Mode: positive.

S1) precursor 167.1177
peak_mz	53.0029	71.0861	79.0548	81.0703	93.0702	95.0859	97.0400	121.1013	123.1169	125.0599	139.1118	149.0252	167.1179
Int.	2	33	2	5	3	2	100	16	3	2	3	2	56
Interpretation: Ion C9H15N2O+, likely [M+H]+ of C9H14N2O; structure open. Confidence 0.90. Eluted at 2.3 min.
Peaks:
71.0861 C5H11+ (loss of C4H4N2O)
81.0703 C6H9+ (loss of C3H6N2O)
97.0400 C4H5N2O+ (loss of C5H10)
167.1179 C9H15N2O+ precursor

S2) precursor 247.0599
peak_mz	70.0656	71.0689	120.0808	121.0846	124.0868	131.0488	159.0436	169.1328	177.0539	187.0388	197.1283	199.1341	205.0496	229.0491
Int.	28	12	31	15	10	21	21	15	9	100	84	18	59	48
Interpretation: Mass differences fit H2O to 229.0491, C2H2O to 205.0496, C2H4O2 to 187.0388. Small ions: 131.0488 C9H7O+, 124.0868 C6H10N3+, 70.0656 C4H8N+. Possible markers: 70.0656 (proline immonium). No formula scored well. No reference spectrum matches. Eluted at 2.2 min.

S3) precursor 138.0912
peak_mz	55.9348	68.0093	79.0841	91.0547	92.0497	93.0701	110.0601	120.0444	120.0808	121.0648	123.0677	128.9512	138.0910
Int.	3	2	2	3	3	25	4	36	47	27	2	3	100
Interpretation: Ion C8H12NO+, likely [M+H]+ of C8H11NO; structure open. Confidence 0.70. Eluted at 2.5 min.
Peaks:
91.0547 C7H7+ (loss of CH5NO)
92.0497 C6H6N+ (loss of C2H6O)
93.0701 C7H9+ (loss of CH3NO)
110.0601 C6H8NO+ (loss of C2H4)
120.0808 C8H10N+ (loss of H2O)
121.0648 C8H9O+ (loss of NH3)
138.0910 C8H12NO+ precursor

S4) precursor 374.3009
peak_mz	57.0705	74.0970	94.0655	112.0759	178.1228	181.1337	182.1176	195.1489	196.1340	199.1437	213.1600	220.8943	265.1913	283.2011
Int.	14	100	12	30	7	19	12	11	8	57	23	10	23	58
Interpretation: Small ions: 112.0759 C6H10NO+, 94.0655 C6H8N+. No formula scored well. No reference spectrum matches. Eluted at 2.2 min.

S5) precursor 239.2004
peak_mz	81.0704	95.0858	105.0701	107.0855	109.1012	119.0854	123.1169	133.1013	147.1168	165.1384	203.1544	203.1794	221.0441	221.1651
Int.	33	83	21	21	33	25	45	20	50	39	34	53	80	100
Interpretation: Composition C15H27O2+; not identified further. Confidence 1.00. Eluted at 2.4 min.
Chance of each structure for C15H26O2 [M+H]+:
clovanediol, CC1(C)CC(O)C23CCC(O)C(C)(CCC12)C3 (0.07)
CC1(O)CC=C2C(C)(CCC(O)C2(C)C)CC1 (0.04)
other (0.89)
Peaks:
81.0704 C6H9+ (loss of C9H18O2)
95.0858 C7H11+ (loss of C8H16O2)
105.0701 C8H9+ (loss of C7H18O2)
107.0855 C8H11+ (loss of C7H16O2)
109.1012 C8H13+ (loss of C7H14O2)
119.0854 C9H11+ (loss of C6H16O2)
123.1169 C9H15+ (loss of C6H12O2)
203.1794 C15H23+ (loss of 2 H2O)

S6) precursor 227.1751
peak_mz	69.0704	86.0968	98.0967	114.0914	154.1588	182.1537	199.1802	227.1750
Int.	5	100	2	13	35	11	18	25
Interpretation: [M+H]+ of C12H22N2O2; a weak lead is Cyclo(L-leucyl-leucyl), CC(C)CC1NC(=O)C(CC(C)C)NC1=O or something close to it. Confidence 0.51. Eluted at 2.6 min.
Chance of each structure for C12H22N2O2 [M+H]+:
Cyclo(L-leucyl-leucyl), CC(C)CC1NC(=O)C(CC(C)C)NC1=O (0.51)
Cyclo-(Leu-Ile), CCC(C)C1N=C(O)C(CC(C)C)N=C1O (0.04)
other (0.45)
Peaks:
69.0704 C5H9+ (loss of C7H14N2O2)
86.0968 C5H12N+ (loss of C7H11NO2)
114.0914 C6H12NO+ (loss of C6H11NO)
154.1588 C10H20N+ (loss of C2H3NO2)
182.1537 C11H20NO+ (loss of CH3NO)
199.1802 C11H23N2O+ (loss of CO)
227.1750 C12H23N2O2+ precursor

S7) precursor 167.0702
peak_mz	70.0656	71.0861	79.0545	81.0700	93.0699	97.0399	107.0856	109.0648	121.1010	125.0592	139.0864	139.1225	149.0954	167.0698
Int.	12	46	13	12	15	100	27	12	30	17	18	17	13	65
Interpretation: Mass differences fit C2H2O to 125.0592, C2H2O3 to 93.0699, C3H2O3 to 81.0700. Small ions: 109.0648 C7H9O+, 107.0856 C8H11+, 97.0399 C4H5N2O+, 93.0699 C7H9+, 81.0700 C6H9+, 79.0545 C6H7+. No formula scored well. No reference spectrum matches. Eluted at 2.4 min.

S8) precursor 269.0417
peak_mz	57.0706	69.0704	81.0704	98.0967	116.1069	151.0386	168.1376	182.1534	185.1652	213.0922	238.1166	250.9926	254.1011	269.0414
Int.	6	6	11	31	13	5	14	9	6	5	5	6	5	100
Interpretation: Composition C13H10NaO5+; not identified further. Another ion of the same compound would help confirm this. Eluted at 2.2 min.

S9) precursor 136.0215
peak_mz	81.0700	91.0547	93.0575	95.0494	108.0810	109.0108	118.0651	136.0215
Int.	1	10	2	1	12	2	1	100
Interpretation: Best ion formula, uncertain: C7H6NS+. Eluted at 2.5 min.

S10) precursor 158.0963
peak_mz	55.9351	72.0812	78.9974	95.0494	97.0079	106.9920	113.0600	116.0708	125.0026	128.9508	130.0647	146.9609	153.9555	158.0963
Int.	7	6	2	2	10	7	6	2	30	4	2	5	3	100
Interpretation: No formula scored well. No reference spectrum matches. Eluted at 2.7 min.

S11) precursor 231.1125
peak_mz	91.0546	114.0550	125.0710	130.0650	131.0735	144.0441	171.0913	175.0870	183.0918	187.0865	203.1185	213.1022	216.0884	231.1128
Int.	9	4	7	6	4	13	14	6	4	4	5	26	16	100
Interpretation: Ion C13H15N2O2+, likely [M+H]+ of C13H14N2O2; structure open. Confidence 0.72. Eluted at 2.4 min.
Peaks:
91.0546 C7H7+ (loss of C6H8N2O2)
114.0550 C5H8NO2+ (loss of C8H7N)
125.0710 C6H9N2O+ (loss of C7H6O)
130.0650 C9H8N+ (loss of C4H7NO2)
131.0735 C9H9N+•
144.0441 C9H6NO+ (loss of C4H9NO)
171.0913 C11H11N2+ (loss of C2H4O2)
175.0870 C10H11N2O+ (loss of C3H4O)
183.0918 C12H11N2+ (loss of CH4O2)
187.0865 C11H11N2O+ (loss of C2H4O)
203.1185 C12H15N2O+ (loss of CO)
213.1022 C13H13N2O+ (loss of H2O)
231.1128 C13H15N2O2+ precursor

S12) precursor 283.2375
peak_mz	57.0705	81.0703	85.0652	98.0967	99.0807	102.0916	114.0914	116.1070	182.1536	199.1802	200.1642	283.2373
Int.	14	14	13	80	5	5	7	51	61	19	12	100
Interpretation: Best ion formula, uncertain: C16H31N2O2+. Confidence 0.78. Eluted at 2.6 min.
Peaks:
57.0705 C4H9+
81.0703 C6H9+
85.0652 C5H9O+ (loss of C11H22N2O)
98.0967 C6H12N+ (loss of C10H19NO2)
99.0807 C6H11O+ (loss of C10H20N2O)
102.0916 C5H12NO+ (loss of C11H19NO)
114.0914 C6H12NO+ (loss of C10H19NO)
116.1070 C6H14NO+ (loss of C10H17NO)
182.1536 C11H20NO+ (loss of C5H11NO)
199.1802 C11H23N2O+ (loss of C5H8O)
200.1642 C11H22NO2+ (loss of C5H9N)
283.2373 C16H31N2O2+ precursor

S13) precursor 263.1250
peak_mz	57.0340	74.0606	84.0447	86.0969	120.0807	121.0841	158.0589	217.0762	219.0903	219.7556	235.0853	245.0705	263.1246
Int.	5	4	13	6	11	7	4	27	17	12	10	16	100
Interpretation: Small ions: 120.0807 C8H10N+, 86.0969 C5H12N+, 84.0447 C4H6NO+, 57.0340 C3H5O+. Possible markers: 120.0807 (phenylalanine immonium), 86.0969 (leucine or isoleucine immonium), 84.0447 (glutamate or glutamine fragment). No formula scored well. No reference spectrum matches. Eluted at 2.6 min.

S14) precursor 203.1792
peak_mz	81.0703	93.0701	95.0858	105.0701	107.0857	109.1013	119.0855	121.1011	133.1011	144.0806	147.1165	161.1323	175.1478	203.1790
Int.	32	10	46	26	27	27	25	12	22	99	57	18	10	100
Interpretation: Composition C15H23+; not identified further. Confidence 1.00. Eluted at 2.7 min.
Peaks:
81.0703 C6H9+ (loss of C9H14)
93.0701 C7H9+ (loss of C8H14)
95.0858 C7H11+ (loss of C8H12)
105.0701 C8H9+ (loss of C7H14)
107.0857 C8H11+ (loss of C7H12)
109.1013 C8H13+ (loss of C7H10)
119.0855 C9H11+ (loss of C6H12)
121.1011 C9H13+ (loss of C6H10)
133.1011 C10H13+ (loss of C5H10)
147.1165 C11H15+ (loss of C4H8)
161.1323 C12H17+ (loss of C3H6)
175.1478 C13H19+ (loss of C2H4)
203.1790 C15H23+ precursor

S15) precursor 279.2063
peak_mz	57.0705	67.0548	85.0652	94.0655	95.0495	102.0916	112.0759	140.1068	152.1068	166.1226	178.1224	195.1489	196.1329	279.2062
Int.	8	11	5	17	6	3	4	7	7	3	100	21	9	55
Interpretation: Best ion formula, uncertain: C16H27N2O2+. Confidence 0.87. Eluted at 2.6 min.
Peaks:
57.0705 C4H9+
67.0548 C5H7+
85.0652 C5H9O+ (loss of C11H18N2O)
94.0655 C6H8N+ (loss of C10H19NO2)
95.0495 C6H7O+ (loss of C10H20N2O)
112.0759 C6H10NO+ (loss of C10H17NO)
140.1068 C8H14NO+ (loss of C8H13NO)
152.1068 C9H14NO+ (loss of C7H13NO)
178.1224 C11H16NO+ (loss of C5H11NO)
195.1489 C11H19N2O+ (loss of C5H8O)
196.1329 C11H18NO2+ (loss of C5H9N)
279.2062 C16H27N2O2+ precursor

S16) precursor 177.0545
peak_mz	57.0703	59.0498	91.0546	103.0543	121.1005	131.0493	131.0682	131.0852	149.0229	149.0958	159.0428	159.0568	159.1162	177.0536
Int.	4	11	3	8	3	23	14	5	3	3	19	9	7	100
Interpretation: Ion C10H9O3+, likely [M+H]+ of C10H8O3; structure open. Eluted at 2.4 min.

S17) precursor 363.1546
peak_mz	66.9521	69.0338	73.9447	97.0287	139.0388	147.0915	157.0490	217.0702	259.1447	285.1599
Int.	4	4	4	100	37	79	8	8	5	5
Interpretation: Formula candidates: C18H23N2O6+ 0.89. The first would be C18H22N2O6 as [M+H]+. Assuming C18H23N2O6+: assigned ions: 285.1599 C17H21N2O2+, 259.1447 C15H19N2O2+, 217.0702 C9H13O6+, 157.0490 C7H9O4+, 147.0915 C9H11N2+, 139.0388 C7H7O3+, 97.0287 C5H5O2+, 69.0338 C4H5O+. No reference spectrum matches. Eluted at 2.2 min.

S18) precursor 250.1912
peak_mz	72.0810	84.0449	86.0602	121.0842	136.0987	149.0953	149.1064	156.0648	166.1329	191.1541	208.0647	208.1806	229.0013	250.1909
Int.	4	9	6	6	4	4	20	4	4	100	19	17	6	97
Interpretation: Mass differences fit C2H2O to 208.1806. Small ions: 86.0602 C4H8NO+, 84.0449 C4H6NO+. Formula candidates: C14H24N3O+ 0.32. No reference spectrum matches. Eluted at 2.5 min.

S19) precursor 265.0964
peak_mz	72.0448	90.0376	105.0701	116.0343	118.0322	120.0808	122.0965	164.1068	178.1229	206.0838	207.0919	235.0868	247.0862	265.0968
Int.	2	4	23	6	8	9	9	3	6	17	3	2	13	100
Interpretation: Ion C16H13N2O2+, likely [M+H]+ of C16H12N2O2; structure open. A better scan would help confirm this. Confidence 0.86. Eluted at 2.2 min.
Chance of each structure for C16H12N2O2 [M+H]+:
Perlolyrine, OCc1ccc(-c2nccc3c2[nH]c2ccccc23)o1 (0.28)
[2-(9H-pyrido[3,4-b]indol-1-yl)furan-3-yl]methanol, OCc1ccoc1-c1nccc2c1[nH]c1ccccc12 (0.28)
OCc1ccc(-c2nccc3[nH]c4ccccc4c23)o1 (0.07)
other (0.37)
Peaks:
72.0448 C3H6NO+ (loss of C13H7NO)
105.0701 C8H9+ (loss of C8H4N2O2)
206.0838 C14H10N2+•
207.0919 C14H11N2+ (loss of C2H2O2)
235.0868 C15H11N2O+ (loss of CH2O)
247.0862 C16H11N2O+ (loss of H2O)
265.0968 C16H13N2O2+ precursor

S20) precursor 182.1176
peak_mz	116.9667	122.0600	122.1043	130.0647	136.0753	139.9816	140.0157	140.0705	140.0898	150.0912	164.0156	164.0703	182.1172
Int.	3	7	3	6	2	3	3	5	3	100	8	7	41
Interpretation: Ion C10H16NO2+, likely [M+H]+ of C10H15NO2; structure open. Confidence 0.88. Eluted at 2.2 min.
Peaks:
122.0600 C7H8NO+ (loss of C3H8O)
130.0647 C9H8N+ (loss of CH8O2)
140.0705 C7H10NO2+ (loss of C3H6)
150.0912 C9H12NO+ (loss of CH4O)
182.1172 C10H16NO2+ precursor

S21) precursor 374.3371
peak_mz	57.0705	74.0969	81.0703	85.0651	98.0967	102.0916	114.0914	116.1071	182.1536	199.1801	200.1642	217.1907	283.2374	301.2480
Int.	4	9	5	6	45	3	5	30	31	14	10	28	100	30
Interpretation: Small ions: 116.1071 C6H14NO+, 98.0967 C6H12N+, 85.0651 C5H9O+, 81.0703 C6H9+, 74.0969 C4H12N+. Formula candidates: C20H44N3O3+ 0.18. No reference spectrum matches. Eluted at 2.6 min.

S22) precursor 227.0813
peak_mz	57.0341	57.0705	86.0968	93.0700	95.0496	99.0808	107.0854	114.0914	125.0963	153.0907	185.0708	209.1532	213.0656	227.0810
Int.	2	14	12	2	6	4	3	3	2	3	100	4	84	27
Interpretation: Tentatively methyl 9H-pyrido[3,4-b]indole-3-carboxylate, COC(=O)c1cc2c(cn1)[nH]c1ccccc12 (C13H10N2O2, [M+H]+). Confidence 0.59. Eluted at 2.4 min.
Chance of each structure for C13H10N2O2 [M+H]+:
methyl 9H-pyrido[3,4-b]indole-3-carboxylate, COC(=O)c1cc2c(cn1)[nH]c1ccccc12 (0.59)
COC(=O)c1nccc2c1[nH]c1ccccc12 (0.12)
other (0.29)
Peaks:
95.0496 C6H7O+ (loss of C7H4N2O)
185.0708 C11H9N2O+ (loss of C2H2O)
213.0656 C12H9N2O2+ (loss of CH2)
227.0810 C13H11N2O2+ precursor

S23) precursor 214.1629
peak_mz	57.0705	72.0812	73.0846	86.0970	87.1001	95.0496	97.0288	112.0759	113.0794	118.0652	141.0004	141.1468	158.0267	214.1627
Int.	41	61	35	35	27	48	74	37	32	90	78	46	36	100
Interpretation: Small ions: 72.0812 C4H10N+. No formula scored well. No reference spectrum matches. Eluted at 2.4 min.

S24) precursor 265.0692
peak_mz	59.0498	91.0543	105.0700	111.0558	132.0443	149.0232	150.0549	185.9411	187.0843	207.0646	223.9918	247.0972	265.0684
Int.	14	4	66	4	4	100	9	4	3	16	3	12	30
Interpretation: [M+Na]+ of C12H10N4O2, probably lumichrome, Cc1cc2nc3[nH]c(=O)[nH]c(=O)c3nc2cc1C. Another ion of the same compound would help confirm this. Confidence 0.88. Eluted at 2.5 min.
Peaks:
91.0543 C7H7+ (loss of C5H3N4NaO2)
105.0700 C8H9+ (loss of C4HN4NaO2)
132.0443 C8H6NO+ (loss of C4H4N3NaO)
150.0549 C8H8NO2+ (loss of C4H2N3Na)
207.0646 C10H8N4Na+ (loss of C2H2O2)
265.0684 C12H10N4NaO2+ precursor

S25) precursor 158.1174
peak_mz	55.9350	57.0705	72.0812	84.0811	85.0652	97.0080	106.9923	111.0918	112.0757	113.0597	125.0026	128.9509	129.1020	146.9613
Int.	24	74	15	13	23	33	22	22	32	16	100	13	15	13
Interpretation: Best ion formula, uncertain: C8H16NO2+. Eluted at 2.6 min.

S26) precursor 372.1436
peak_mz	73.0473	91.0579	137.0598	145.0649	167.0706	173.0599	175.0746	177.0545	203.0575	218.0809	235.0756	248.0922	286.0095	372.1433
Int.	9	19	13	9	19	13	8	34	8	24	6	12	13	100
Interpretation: Ion C20H22NO6+, likely [M+H]+ of C20H21NO6; structure open. Confidence 0.80. Eluted at 2.5 min.
Peaks:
137.0598 C8H9O2+
145.0649 C10H9O+
167.0706 C9H11O3+
173.0599 C11H9O2+ (loss of C9H13NO4)
175.0746 C11H11O2+ (loss of C9H11NO4)
177.0545 C10H9O3+ (loss of C10H13NO3)
203.0575 C11H9NO3+•
218.0809 C12H12NO3+ (loss of C8H10O3)
235.0756 C16H11O2+ (loss of C4H11NO4)
248.0922 C13H14NO4+ (loss of C7H8O2)
372.1433 C20H22NO6+ precursor

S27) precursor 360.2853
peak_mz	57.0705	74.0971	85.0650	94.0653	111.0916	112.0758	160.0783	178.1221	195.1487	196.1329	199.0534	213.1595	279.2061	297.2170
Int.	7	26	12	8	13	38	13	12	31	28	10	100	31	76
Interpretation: Best ion formula, uncertain: C18H38N3O4+. Confidence 0.81. Eluted at 2.4 min.
Peaks:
57.0705 C4H9+
74.0971 C4H12N+
85.0650 C5H9O+
94.0653 C6H8N+
111.0916 C6H11N2+
112.0758 C6H10NO+
178.1221 C11H16NO+ (loss of C7H22N2O3)
195.1487 C11H19N2O+ (loss of C7H19NO3)
196.1329 C11H18NO2+ (loss of C7H20N2O2)
213.1595 C11H21N2O2+ (loss of C7H17NO2)
279.2061 C16H27N2O2+ (loss of C2H11NO2)
297.2170 C16H29N2O3+ (loss of C2H9NO)

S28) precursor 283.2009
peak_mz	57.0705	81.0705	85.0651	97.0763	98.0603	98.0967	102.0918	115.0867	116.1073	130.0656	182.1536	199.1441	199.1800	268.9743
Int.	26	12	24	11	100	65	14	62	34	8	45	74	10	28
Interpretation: Small ions: 116.1073 C6H14NO+, 115.0867 C5H11N2O+, 102.0918 C5H12NO+, 98.0967 C6H12N+, 98.0603 C5H8NO+, 97.0763 C5H9N2+, 85.0651 C5H9O+. Formula candidates: C15H27N2O3+ 0.39. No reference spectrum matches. Eluted at 2.7 min.

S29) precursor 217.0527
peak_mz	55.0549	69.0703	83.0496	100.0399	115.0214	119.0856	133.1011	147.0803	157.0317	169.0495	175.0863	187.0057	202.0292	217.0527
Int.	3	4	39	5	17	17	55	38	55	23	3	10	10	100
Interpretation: Mass differences fit CH4S to 169.0495, C2H4O2 to 157.0317. Small ions: 169.0495 C8H9O4+, 119.0856 C9H11+, 83.0496 C5H7O+, 69.0703 C5H9+. No formula scored well. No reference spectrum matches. Eluted at 2.3 min.

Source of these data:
Source: Streptomyces sp.
Mass spectrometer: Q Exactive HF
Study: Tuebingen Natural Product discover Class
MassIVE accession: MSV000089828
